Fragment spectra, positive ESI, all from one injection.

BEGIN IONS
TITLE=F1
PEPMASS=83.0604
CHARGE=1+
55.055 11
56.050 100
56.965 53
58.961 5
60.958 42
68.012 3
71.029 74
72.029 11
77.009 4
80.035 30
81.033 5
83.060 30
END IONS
Ion formula C4H7N2+; adduct and structure open. A better scan would help confirm this. Some main peaks are unassigned, so the spectrum may be mixed. Eluted at 223 s.

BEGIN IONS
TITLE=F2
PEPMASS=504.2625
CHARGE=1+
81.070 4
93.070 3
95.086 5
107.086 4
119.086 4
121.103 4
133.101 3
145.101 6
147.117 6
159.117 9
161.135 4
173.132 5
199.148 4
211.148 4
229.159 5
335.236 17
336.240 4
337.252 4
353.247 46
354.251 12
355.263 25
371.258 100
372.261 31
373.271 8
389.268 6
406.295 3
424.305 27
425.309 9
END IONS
Tentative composition C24H42NO8S+. Eluted at 222 s.

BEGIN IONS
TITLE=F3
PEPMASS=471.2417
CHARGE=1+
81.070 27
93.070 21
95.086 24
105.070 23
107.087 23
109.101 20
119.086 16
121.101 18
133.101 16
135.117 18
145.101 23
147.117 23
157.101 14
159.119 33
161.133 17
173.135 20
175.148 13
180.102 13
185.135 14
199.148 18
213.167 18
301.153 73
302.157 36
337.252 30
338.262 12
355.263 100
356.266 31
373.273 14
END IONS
Tentative composition C24H39O7S+. Eluted at 223 s.
Peak assignments: m/z 81.070 C6H9+; m/z 93.070 C7H9+; m/z 95.086 C7H11+; m/z 105.070 C8H9+; m/z 109.101 C8H13+; m/z 119.086 C9H11+; m/z 121.101 C9H13+; m/z 133.101 C10H13+; m/z 135.117 C10H15+; m/z 145.101 C11H13+; m/z 147.117 C11H15+; m/z 157.101 C12H13+; m/z 161.133 C12H17+; m/z 173.135 C10H21S+; m/z 175.148 C13H19+; m/z 185.135 C11H21S+; m/z 199.148 C15H19+; m/z 213.167 C13H25S+; m/z 373.273 C24H37O3+

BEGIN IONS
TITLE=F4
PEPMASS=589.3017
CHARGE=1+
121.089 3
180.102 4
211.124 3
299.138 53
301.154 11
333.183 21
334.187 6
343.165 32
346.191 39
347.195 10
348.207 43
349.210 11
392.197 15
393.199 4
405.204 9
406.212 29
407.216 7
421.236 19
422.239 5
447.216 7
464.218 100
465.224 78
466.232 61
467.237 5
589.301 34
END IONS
Ion C33H41N4O6+, likely [M+H]+ of C33H40N4O6; structure open. Eluted at 226 s.
Peak assignments: m/z 180.102 C10H14NO2+; m/z 299.138 C17H19N2O3+; m/z 301.154 C17H21N2O3+; m/z 343.165 C19H23N2O4+; m/z 346.191 C22H24N3O+; m/z 348.207 C22H26N3O+; m/z 392.197 C23H26N3O3+; m/z 406.212 C24H28N3O3+; m/z 447.216 C28H31O5+; m/z 464.218 C26H30N3O5+; m/z 465.224 C28H33O6+; m/z 466.232 C26H32N3O5+; m/z 589.301 C33H41N4O6+ (precursor)
Ranked candidates for C33H40N4O6 [M+H]+: 0.13 CC=C1C(=CC2=NC(=Cc3[nH]c(CC4NC(=O)C(CC)=C4C)c(C)c3CCC(=O)O)C(CCC(=O)O)=C2C)NC(=O)C1C (in silico); 0.87 other

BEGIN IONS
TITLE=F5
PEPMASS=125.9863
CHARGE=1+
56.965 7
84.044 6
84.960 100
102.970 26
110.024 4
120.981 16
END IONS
Probably not a sample metabolite as such: calcium adduct ion, CaC3H4NO2+. Eluted at 222 s.

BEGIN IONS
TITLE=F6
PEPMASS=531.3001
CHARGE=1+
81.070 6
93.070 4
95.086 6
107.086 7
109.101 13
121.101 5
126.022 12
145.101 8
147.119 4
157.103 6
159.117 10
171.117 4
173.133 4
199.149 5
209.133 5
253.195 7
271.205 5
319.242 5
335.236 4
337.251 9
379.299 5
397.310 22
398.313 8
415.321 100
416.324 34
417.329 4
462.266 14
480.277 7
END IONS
Ion C27H47O8S+, likely [M+H]+ of C27H46O8S; structure open. Eluted at 227 s.

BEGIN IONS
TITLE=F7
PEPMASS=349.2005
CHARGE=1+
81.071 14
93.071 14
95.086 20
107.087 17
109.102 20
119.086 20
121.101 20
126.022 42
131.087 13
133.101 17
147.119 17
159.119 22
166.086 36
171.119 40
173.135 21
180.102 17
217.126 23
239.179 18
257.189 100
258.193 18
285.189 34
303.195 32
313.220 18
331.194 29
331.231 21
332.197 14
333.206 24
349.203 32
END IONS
Ion C20H29O5+, likely [M+H]+ of C20H28O5; structure open. Eluted at 224 s.

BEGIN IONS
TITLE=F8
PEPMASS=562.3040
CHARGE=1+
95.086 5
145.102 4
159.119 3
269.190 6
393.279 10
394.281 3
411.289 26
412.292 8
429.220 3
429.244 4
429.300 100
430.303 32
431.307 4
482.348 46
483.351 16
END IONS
Tentative composition C27H48NO9S+. A better scan would help confirm this. Eluted at 229 s.

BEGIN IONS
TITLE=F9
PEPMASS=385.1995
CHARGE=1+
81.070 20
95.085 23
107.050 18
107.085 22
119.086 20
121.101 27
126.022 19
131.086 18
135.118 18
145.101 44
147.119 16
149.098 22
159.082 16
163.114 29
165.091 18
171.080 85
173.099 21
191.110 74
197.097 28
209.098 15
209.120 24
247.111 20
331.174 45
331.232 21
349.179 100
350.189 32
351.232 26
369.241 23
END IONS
Tentative composition C23H29O5+. Eluted at 222 s.

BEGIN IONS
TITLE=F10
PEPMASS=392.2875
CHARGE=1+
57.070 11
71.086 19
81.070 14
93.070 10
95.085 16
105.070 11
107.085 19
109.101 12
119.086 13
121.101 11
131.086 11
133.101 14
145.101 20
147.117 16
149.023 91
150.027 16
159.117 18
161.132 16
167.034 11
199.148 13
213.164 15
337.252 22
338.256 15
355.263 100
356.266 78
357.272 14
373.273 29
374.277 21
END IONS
Ion formula C24H39O4+; adduct and structure open. Likely class: Steroids and steroid derivatives. What was isolated is the M+1 isotope of that ion. Eluted at 224 s.

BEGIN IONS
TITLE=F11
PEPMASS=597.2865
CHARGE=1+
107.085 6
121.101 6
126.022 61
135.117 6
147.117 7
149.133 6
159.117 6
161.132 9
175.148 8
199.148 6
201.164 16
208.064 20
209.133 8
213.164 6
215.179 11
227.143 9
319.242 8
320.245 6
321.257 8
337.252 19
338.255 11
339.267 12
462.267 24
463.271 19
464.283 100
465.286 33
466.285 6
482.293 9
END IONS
Tentatively Taurochenodeoxycholic acid 3-sulfate, CC(CCC(=O)NCCS(=O)(=O)O)C1CCC2C3C(O)CC4CC(OS(=O)(=O)O)CCC4(C)C3CCC12C or a related isomer (C26H45NO9S2, [M+NH4]+). Eluted at 230 s.
Peak assignments: m/z 107.085 C8H11+; m/z 121.101 C9H13+; m/z 126.022 C2H8NO3S+; m/z 135.117 C10H15+; m/z 147.117 C11H15+; m/z 149.133 C11H17+; m/z 159.117 C12H15+; m/z 161.132 C12H17+; m/z 175.148 C13H19+; m/z 199.148 C15H19+; m/z 201.164 C15H21+; m/z 208.064 C7H14NO4S+; m/z 213.164 C16H21+; m/z 215.179 C16H23+; m/z 227.143 C16H19O+; m/z 338.255 C16H36NO6+; m/z 339.267 C24H35O+; m/z 462.267 C22H40NO9+; m/z 463.271 C23H43O7S+; m/z 464.283 C22H42NO9+
Ranked candidates for C26H45NO9S2 [M+NH4]+: 0.18 Taurochenodeoxycholic acid 3-sulfate, CC(CCC(=O)NCCS(=O)(=O)O)C1CCC2C3C(O)CC4CC(OS(=O)(=O)O)CCC4(C)C3CCC12C; 0.04 Taurochenodeoxycholic acid 7-sulfate, CC(CCC(=O)NCCS(=O)(=O)O)C1CCC2C3C(OS(=O)(=O)O)CC4CC(O)CCC4(C)C3CCC12C; 0.78 other

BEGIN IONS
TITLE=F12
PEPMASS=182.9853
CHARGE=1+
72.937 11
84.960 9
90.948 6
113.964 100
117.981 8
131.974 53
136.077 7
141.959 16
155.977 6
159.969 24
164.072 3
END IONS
Likely inorganic or metal-containing ion. Eluted at 225 s.

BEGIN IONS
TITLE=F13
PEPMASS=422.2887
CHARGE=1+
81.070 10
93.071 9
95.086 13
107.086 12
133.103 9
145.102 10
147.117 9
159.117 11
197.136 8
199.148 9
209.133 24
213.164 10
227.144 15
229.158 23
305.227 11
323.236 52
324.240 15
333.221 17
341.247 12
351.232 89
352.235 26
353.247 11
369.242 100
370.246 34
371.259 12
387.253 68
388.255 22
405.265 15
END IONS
Tentatively 3a-7,12-diketo-cholanic-acid, CC(CCC(=O)O)C1CCC2C3C(=O)CC4CC(O)CCC4(C)C3CC(=O)C12C or a related isomer (C24H36O5, [M+NH4]+). Likely class: Steroids and steroid derivatives. Eluted at 231 s.
Peak assignments: m/z 81.070 C6H9+; m/z 93.071 C7H9+; m/z 95.086 C7H11+; m/z 107.086 C8H11+; m/z 145.102 C11H13+; m/z 147.117 C11H15+; m/z 159.117 C12H15+; m/z 199.148 C15H19+; m/z 209.133 C16H17+; m/z 213.164 C16H21+; m/z 227.144 C16H19O+; m/z 229.158 C16H21O+; m/z 305.227 C23H29+; m/z 323.236 C23H31O+; m/z 333.221 C24H29O+; m/z 341.247 C23H33O2+; m/z 351.232 C24H31O2+; m/z 369.242 C24H33O3+; m/z 387.253 C24H35O4+; m/z 405.265 C24H37O5+
Ranked candidates for C24H36O5 [M+NH4]+: 0.34 3a-7,12-diketo-cholanic-acid, CC(CCC(=O)O)C1CCC2C3C(=O)CC4CC(O)CCC4(C)C3CC(=O)C12C; 0.05 3alpha-Hydroxy-1,7-dioxo-5beta-cholan-24-oic Acid, CC(CCC(=O)O)C1CCC2C3C(=O)CC4CC(O)CC(=O)C4(C)C3CCC12C; 0.03 CC(CCC(=O)O)C1CCC2C3CC(=O)C4CC(=O)CCC4(C)C3CC(O)C12C; 0.58 other

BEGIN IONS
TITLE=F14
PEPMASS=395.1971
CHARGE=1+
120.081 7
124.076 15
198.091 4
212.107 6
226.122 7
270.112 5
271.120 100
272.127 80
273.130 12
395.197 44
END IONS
Tentative composition C23H27N2O4+. Eluted at 222 s.
Peak assignments: m/z 120.081 C8H10N+; m/z 124.076 C7H10NO+; m/z 198.091 C13H12NO+; m/z 212.107 C14H14NO+; m/z 226.122 C15H16NO+; m/z 270.112 C16H16NO3+; m/z 271.120 C16H17NO3+•; m/z 272.127 C16H18NO3+; m/z 395.197 C23H27N2O4+ (precursor)

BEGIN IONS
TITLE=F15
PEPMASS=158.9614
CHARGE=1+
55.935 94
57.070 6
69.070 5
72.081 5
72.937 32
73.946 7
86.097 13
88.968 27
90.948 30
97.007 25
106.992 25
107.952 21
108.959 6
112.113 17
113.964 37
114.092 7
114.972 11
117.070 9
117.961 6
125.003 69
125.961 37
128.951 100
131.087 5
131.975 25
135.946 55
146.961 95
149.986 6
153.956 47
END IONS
Likely inorganic or metal-containing ion. Eluted at 226 s.

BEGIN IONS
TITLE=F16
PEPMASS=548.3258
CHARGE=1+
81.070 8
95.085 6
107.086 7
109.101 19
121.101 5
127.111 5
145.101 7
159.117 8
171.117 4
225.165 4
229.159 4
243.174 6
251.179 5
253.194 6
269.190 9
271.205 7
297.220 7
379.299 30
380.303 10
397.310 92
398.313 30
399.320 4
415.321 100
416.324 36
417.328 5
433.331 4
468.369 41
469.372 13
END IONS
Tentative composition C27H50NO8S+. Eluted at 228 s.

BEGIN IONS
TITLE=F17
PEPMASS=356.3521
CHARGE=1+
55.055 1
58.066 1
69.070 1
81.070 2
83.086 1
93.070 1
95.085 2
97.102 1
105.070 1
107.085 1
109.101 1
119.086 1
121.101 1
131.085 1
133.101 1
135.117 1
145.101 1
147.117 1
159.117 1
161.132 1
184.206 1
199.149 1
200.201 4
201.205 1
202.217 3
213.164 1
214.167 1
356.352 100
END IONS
Tentative composition C22H46NO2+. Eluted at 223 s.
Peak assignments: m/z 55.055 C4H7+; m/z 58.066 C3H8N+; m/z 69.070 C5H9+; m/z 81.070 C6H9+; m/z 83.086 C6H11+; m/z 93.070 C7H9+; m/z 95.085 C7H11+; m/z 97.102 C7H13+; m/z 105.070 C8H9+; m/z 107.085 C8H11+; m/z 109.101 C8H13+; m/z 119.086 C9H11+; m/z 121.101 C9H13+; m/z 133.101 C10H13+; m/z 135.117 C10H15+; m/z 147.117 C11H15+; m/z 161.132 C12H17+; m/z 184.206 C12H26N+; m/z 200.201 C12H26NO+; m/z 202.217 C12H28NO+; m/z 356.352 C22H46NO2+ (precursor)

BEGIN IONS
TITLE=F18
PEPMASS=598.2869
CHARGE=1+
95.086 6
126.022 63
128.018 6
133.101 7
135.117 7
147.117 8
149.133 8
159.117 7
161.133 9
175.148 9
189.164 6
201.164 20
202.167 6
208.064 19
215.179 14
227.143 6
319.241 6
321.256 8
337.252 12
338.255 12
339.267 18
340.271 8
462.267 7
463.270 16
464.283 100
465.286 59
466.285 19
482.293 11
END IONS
Tentatively Taurochenodeoxycholic acid 3-sulfate, CC(CCC(=O)NCCS(=O)(=O)O)C1CCC2C3C(O)CC4CC(OS(=O)(=O)O)CCC4(C)C3CCC12C (C26H45NO9S2, [M+NH4]+). What was isolated is the M+1 isotope of that ion. Eluted at 229 s.

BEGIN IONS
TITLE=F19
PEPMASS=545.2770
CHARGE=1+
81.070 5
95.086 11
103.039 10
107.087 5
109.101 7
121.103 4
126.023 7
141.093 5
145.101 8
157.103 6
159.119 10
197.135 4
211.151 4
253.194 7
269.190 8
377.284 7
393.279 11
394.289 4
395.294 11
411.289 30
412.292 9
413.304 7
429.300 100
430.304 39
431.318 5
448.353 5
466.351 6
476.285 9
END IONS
By mass alone: 145.101 C11H13+, 109.101 C8H13+, 107.087 C8H11+, 103.039 C4H7O3+, 95.086 C7H11+, 81.070 C6H9+. Eluted at 230 s.

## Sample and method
Organism: Mus musculus
Mass spectrometer: Q-Exactive
Preparation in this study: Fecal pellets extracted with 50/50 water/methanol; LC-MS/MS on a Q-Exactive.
Run details: dose: 8 weeks; medium: high-fat diet; time: collection 5; material: feces; treatment: intermittent hypoxia (IHH); genotype: LDLR knockout; setting: In chamber; extract: 50/50 water/methanol; cage: 1; latitude and longitude as deposited: 32.84 N, 117.26 W
Data set: Mouse Fecal Metabolites
